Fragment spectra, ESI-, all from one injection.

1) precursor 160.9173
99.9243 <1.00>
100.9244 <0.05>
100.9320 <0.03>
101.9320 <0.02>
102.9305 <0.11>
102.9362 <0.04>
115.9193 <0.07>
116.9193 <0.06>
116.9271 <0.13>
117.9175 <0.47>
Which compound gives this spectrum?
Likely inorganic or metal-containing ion. The spectrum may be mixed. tR 2136 s. CE 21.5.

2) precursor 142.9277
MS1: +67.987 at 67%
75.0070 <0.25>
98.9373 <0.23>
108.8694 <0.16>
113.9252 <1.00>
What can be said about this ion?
Likely inorganic or metal-containing ion. tR 2136 s. CE 21.5.

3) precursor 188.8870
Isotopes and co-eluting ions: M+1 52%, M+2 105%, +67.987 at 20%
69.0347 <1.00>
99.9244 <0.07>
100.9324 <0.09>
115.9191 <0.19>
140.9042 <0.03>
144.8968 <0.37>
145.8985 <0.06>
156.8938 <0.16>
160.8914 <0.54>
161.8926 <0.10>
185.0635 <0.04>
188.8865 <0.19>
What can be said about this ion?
Likely inorganic or metal-containing ion. tR 2137 s. CE 21.5.

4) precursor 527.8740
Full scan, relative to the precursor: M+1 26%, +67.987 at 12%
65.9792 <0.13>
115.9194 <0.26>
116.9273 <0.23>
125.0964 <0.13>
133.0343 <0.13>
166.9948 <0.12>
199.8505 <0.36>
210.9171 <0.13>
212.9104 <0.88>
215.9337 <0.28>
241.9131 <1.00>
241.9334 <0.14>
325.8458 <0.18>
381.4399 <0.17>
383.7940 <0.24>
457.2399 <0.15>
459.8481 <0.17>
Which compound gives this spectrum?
Likely inorganic or metal-containing ion. tR 2137 s. CE 21.5.

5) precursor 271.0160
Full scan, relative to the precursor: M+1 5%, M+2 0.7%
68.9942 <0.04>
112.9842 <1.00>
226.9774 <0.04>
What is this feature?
Likely inorganic or metal-containing ion. tR 2137 s. CE 21.5.

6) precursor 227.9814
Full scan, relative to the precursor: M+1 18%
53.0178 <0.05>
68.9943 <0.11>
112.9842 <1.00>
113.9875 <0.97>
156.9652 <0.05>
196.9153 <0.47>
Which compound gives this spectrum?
Likely inorganic or metal-containing ion. tR 2137 s. CE 21.5.

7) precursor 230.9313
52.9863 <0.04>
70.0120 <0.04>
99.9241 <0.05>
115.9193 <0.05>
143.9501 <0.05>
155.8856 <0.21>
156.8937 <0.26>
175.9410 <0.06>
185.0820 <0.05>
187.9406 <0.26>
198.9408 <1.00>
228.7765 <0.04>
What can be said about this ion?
Likely inorganic or metal-containing ion. tR 2138 s. CE 21.5.

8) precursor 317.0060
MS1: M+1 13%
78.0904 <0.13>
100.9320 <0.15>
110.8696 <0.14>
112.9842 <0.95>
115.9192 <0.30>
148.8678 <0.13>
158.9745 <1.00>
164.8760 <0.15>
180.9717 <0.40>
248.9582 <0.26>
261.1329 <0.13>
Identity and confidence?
Likely inorganic or metal-containing ion. tR 2138 s. CE 21.5.

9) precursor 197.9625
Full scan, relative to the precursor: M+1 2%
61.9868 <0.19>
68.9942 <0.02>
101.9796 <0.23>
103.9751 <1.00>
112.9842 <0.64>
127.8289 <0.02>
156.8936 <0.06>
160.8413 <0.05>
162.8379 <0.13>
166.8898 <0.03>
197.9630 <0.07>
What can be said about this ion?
Likely inorganic or metal-containing ion. tR 2139 s. CE 21.5.

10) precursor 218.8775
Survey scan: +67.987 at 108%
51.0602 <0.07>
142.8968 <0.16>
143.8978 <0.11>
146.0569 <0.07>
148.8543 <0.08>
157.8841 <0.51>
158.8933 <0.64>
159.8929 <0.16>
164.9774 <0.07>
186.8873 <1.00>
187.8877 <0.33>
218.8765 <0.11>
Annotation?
Likely inorganic or metal-containing ion. tR 2139 s. CE 21.5.

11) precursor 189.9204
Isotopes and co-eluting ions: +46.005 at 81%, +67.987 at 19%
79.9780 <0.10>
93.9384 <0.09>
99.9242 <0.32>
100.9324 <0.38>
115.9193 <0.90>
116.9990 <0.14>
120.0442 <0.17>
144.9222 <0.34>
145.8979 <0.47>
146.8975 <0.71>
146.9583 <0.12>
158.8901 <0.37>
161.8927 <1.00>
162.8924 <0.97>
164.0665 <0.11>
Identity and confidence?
Likely inorganic or metal-containing ion. tR 2139 s. CE 21.5.

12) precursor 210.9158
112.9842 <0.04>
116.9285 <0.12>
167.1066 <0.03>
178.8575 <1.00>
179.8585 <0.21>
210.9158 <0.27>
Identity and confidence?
Likely inorganic or metal-containing ion. The spectrum may be mixed. tR 2140 s. CE 21.5.

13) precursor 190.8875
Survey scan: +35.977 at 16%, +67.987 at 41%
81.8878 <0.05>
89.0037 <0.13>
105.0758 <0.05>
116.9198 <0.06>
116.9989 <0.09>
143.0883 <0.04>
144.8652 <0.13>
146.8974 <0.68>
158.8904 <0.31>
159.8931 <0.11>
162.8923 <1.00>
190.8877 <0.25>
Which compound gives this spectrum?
Likely inorganic or metal-containing ion. tR 2140 s. CE 21.5.

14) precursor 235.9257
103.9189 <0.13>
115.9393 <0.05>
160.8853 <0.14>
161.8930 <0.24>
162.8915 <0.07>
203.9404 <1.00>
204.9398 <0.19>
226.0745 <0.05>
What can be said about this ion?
Likely inorganic or metal-containing ion. The spectrum may be mixed. tR 2141 s. CE 21.5.

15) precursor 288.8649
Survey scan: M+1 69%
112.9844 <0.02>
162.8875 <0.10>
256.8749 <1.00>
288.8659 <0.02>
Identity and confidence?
Likely inorganic or metal-containing ion. This scan alone may not settle the call. tR 2141 s. CE 21.5.

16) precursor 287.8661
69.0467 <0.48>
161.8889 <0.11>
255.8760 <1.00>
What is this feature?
Likely inorganic or metal-containing ion. tR 2141 s. CE 21.5.

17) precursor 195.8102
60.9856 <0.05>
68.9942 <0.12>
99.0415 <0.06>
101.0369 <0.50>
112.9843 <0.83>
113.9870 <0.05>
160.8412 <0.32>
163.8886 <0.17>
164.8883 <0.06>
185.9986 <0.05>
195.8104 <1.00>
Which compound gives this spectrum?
Likely inorganic or metal-containing ion. tR 2142 s. CE 21.5.

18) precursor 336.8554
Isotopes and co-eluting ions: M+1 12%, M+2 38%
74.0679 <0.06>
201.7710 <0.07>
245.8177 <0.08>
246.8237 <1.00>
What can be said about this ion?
Likely inorganic or metal-containing ion. tR 2142 s. CE 21.5.

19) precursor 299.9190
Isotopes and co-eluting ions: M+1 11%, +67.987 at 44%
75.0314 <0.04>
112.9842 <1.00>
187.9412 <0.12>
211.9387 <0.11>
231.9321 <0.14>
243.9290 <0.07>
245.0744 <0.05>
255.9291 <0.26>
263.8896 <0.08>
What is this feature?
Likely inorganic or metal-containing ion. tR 2143 s. CE 21.5.

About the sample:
Sample origin: Solanum lycopersicum
MS platform: Thermo Q Exactive Plus Orbitrap
Preparation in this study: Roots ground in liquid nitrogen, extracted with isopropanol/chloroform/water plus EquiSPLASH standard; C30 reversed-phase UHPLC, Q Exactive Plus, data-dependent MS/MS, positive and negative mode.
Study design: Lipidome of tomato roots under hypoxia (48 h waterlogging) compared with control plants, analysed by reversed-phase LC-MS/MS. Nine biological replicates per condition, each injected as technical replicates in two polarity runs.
Treatment: control (no waterlogging)
Strain: Moneymaker
Extract: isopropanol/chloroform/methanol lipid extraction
Material: roots
Method: C30 reversed phase, negative mode
Dataset: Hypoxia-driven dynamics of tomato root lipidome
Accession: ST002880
